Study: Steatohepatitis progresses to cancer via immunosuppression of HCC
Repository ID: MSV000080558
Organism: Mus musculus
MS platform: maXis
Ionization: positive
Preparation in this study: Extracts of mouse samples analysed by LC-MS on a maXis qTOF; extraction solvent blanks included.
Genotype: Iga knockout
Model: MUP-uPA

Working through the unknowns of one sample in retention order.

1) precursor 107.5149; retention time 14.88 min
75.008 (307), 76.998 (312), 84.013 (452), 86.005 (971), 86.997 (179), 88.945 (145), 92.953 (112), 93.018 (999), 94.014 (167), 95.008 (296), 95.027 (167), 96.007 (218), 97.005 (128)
Unknown.

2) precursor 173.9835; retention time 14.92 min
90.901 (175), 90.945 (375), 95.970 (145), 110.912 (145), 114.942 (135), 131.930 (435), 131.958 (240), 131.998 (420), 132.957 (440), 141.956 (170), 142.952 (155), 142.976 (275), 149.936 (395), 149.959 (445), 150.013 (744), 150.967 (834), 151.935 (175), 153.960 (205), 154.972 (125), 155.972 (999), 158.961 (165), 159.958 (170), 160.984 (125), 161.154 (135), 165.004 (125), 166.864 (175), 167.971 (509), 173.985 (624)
Likely inorganic or metal-containing ion.

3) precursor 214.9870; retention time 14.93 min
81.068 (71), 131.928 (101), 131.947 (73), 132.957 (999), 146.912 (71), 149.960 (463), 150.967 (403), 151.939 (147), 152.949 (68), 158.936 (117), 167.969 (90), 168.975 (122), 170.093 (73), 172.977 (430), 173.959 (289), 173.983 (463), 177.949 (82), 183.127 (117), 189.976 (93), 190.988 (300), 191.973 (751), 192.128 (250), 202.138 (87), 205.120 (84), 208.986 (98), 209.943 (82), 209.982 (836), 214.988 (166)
Likely inorganic or metal-containing ion.
